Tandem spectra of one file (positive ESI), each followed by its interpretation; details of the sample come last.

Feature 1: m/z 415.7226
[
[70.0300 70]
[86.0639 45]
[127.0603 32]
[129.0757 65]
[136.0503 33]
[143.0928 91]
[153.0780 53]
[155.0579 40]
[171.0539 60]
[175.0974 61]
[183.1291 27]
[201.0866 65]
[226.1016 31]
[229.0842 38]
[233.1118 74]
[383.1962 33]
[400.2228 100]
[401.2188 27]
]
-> Low-mass fragments fit 143.0928 C5H11N4O+. No confident formula. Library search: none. Eluted at 2.4 min.

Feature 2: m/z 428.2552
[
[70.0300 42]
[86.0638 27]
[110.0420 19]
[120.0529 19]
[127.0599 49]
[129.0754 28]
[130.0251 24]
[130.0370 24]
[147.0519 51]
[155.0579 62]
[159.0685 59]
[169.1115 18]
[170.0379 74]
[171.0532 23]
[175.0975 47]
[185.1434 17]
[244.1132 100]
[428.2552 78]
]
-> No confident formula. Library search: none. Eluted at 2.4 min.

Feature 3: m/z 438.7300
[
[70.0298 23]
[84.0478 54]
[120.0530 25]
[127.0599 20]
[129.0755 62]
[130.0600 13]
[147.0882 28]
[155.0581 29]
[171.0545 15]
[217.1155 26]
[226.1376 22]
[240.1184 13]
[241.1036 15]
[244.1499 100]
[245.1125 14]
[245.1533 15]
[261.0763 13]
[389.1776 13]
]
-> No confident formula. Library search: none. Eluted at 2.5 min.

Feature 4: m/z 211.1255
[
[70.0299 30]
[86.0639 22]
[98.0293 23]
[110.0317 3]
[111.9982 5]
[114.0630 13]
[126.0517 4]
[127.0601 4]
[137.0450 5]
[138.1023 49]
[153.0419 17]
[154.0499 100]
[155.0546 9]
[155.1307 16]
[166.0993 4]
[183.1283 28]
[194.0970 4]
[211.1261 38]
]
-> No confident formula. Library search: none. Eluted at 2.6 min.

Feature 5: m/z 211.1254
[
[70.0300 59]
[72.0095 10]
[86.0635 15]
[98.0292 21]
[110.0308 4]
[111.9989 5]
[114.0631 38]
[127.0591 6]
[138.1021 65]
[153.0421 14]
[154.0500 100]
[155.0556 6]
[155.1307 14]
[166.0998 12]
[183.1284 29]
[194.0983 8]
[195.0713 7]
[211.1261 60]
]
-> No confident formula. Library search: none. Eluted at 2.7 min.

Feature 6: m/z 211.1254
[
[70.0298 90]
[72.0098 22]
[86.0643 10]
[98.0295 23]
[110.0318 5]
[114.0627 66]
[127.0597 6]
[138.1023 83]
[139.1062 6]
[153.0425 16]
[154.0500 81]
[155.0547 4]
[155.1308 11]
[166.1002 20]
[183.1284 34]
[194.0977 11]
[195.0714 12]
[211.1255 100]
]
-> Losses from the precursor: NH3 to 194.0977. No confident formula. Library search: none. Eluted at 2.7 min.

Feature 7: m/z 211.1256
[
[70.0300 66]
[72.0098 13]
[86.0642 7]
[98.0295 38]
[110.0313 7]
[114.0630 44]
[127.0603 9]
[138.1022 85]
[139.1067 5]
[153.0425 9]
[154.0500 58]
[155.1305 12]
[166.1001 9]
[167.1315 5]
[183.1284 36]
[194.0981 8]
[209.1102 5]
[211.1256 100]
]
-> No confident formula. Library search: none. Eluted at 2.7 min.

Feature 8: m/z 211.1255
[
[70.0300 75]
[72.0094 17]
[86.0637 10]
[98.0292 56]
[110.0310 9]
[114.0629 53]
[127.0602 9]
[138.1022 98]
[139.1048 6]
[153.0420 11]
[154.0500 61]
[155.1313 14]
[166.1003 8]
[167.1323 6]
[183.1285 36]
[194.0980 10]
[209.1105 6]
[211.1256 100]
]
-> No confident formula. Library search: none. Eluted at 2.7 min.

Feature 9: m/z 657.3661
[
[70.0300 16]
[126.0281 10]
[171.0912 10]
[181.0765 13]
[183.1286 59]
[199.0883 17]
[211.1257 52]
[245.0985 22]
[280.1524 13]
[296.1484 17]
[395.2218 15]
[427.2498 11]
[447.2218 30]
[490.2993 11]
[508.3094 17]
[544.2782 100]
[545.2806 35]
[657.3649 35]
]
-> Low-mass fragments fit 171.0912 C11H11N2+. No confident formula. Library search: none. Eluted at 2.9 min.

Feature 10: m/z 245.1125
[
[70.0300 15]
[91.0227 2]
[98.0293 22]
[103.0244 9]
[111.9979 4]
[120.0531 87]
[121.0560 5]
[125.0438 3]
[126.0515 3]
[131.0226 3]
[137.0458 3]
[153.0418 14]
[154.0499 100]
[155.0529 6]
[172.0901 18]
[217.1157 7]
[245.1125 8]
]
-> Losses from the precursor: C3H9NO2 to 154.0499. Low-mass fragments fit 154.0499 C7H8NO3+. No confident formula. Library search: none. Eluted at 2.9 min.

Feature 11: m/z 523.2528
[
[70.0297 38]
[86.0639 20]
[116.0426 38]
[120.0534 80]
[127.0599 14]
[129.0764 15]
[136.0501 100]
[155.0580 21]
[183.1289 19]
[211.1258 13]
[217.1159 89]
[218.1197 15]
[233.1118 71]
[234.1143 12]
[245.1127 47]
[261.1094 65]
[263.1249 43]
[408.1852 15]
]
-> Low-mass fragments fit 136.0501 C6H6N3O+. No confident formula. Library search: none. Eluted at 3.1 min.

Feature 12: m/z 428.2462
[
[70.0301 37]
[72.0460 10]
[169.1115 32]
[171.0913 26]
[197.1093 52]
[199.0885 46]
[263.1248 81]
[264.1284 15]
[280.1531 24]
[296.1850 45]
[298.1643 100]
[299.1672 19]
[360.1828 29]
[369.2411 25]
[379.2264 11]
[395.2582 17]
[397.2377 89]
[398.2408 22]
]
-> Losses from the precursor: C5H8 to 360.1828. Low-mass fragments fit 171.0913 C11H11N2+. No confident formula. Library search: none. Eluted at 3.3 min.

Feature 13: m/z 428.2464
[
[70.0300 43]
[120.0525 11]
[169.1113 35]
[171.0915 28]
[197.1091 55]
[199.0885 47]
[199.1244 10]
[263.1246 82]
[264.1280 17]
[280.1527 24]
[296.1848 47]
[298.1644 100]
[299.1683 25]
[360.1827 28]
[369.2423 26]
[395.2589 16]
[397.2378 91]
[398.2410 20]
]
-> Losses from the precursor: C5H8 to 360.1827. Low-mass fragments fit 171.0915 C11H11N2+. No confident formula. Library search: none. Eluted at 3.3 min.

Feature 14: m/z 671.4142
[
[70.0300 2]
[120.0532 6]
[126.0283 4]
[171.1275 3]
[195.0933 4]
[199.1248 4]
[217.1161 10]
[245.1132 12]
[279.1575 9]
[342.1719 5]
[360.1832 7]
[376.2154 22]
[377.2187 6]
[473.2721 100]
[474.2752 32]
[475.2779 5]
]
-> Tentative composition C35H55N6O7+. This spectrum alone may not be enough to confirm it. Estimated probability 0.54. Eluted at 3.4 min.
Peak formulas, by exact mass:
  m/z 245.1132 C10H17N2O5+
  m/z 342.1719 C21H20N5+
  m/z 376.2154 C24H28N2O2+•
  m/z 473.2721 C20H37N6O7+

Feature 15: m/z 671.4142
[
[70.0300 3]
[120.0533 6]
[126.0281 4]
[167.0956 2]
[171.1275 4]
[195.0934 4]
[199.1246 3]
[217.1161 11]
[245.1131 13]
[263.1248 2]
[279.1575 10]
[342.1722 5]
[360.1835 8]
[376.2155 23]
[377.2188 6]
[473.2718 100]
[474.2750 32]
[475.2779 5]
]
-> Tentative composition C35H55N6O7+. This spectrum alone may not be enough to confirm it. Estimated probability 0.55. Eluted at 3.4 min.
Peak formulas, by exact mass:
  m/z 245.1131 C10H17N2O5+
  m/z 279.1575 C14H21N3O3+•
  m/z 342.1722 C21H20N5+
  m/z 376.2155 C24H28N2O2+•
  m/z 473.2718 C20H37N6O7+

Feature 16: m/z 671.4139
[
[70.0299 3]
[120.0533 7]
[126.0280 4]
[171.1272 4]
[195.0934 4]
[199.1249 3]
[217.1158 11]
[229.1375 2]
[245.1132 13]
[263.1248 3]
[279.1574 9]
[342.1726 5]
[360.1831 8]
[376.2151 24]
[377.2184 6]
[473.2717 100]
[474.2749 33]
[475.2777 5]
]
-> Tentative composition C35H55N6O7+. This spectrum alone may not be enough to confirm it. Estimated probability 0.57. Eluted at 3.4 min.
Peak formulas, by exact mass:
  m/z 245.1132 C10H17N2O5+
  m/z 376.2151 C24H28N2O2+•
  m/z 473.2717 C20H37N6O7+

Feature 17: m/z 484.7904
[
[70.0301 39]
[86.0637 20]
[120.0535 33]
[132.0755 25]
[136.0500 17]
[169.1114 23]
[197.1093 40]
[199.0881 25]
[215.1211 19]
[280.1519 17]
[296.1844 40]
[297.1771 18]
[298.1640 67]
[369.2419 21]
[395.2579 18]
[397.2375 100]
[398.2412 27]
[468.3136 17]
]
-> Low-mass fragments fit 136.0500 C6H6N3O+. No confident formula. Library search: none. Eluted at 3.6 min.

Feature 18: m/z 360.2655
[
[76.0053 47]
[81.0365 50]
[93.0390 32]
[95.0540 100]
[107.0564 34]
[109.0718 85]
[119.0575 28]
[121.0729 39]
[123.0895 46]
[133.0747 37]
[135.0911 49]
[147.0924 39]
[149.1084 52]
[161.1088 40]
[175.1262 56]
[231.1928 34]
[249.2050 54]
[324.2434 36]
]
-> Losses from the precursor: 2 H2O to 324.2434. Low-mass fragments fit 135.0911 C8H11N2+. No confident formula. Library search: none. Eluted at 3.8 min.

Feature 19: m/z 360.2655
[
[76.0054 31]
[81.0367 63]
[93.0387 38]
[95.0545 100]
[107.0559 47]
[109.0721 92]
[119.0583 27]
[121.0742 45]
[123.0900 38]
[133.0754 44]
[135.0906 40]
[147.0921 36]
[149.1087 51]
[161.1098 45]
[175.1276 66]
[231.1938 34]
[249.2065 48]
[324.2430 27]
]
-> Losses from the precursor: 2 H2O to 324.2430. Low-mass fragments fit 147.0921 C9H11N2+. No confident formula. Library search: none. Eluted at 3.8 min.

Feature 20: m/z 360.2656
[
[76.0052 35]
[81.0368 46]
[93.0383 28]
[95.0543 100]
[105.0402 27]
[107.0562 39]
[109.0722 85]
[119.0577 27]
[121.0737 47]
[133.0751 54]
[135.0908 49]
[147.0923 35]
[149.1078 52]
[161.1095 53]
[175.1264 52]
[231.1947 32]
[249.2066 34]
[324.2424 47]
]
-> Low-mass fragments fit 149.1078 C9H13N2+. No confident formula. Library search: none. Eluted at 3.9 min.

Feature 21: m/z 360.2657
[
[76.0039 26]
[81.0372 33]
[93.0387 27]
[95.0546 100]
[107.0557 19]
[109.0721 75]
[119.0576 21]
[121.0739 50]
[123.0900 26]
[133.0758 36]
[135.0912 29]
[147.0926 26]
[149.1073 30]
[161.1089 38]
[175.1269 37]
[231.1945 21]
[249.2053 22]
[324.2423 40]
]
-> Low-mass fragments fit 149.1073 C9H13N2+, 135.0912 C8H11N2+, 133.0758 C8H9N2+. No confident formula. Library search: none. Eluted at 3.9 min.

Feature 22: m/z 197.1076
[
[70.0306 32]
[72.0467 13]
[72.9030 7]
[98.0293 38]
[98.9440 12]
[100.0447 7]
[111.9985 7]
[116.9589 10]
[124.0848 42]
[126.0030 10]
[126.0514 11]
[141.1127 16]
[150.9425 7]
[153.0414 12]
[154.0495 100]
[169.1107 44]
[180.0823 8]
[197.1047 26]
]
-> No confident formula. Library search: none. Eluted at 4.0 min.

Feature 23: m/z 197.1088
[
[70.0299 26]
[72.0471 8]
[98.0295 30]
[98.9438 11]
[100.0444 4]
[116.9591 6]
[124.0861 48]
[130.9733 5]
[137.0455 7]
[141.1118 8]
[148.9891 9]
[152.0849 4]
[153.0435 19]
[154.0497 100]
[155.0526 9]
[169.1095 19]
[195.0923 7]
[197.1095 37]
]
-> No confident formula. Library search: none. Eluted at 4.1 min.

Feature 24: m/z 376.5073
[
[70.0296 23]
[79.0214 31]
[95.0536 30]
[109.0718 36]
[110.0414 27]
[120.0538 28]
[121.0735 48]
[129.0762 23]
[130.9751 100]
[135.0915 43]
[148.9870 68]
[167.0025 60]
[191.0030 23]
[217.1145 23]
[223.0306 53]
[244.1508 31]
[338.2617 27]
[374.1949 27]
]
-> Reads as inorganic or metal-containing ion. This scan alone may not settle the call. Estimated probability 0.78. Eluted at 4.1 min.

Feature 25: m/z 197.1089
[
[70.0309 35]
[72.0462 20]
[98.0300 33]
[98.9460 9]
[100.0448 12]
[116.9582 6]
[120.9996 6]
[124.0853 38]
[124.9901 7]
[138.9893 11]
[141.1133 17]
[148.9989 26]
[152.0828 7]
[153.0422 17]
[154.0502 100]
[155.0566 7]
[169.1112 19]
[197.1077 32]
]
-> No confident formula. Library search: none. Eluted at 4.2 min.

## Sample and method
Organism listed for the study: Skin microbe isolates
MS platform: impact HD
Sample: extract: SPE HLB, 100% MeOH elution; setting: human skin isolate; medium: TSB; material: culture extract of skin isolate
Dataset: Human Skin Microbiome Isolates
MassIVE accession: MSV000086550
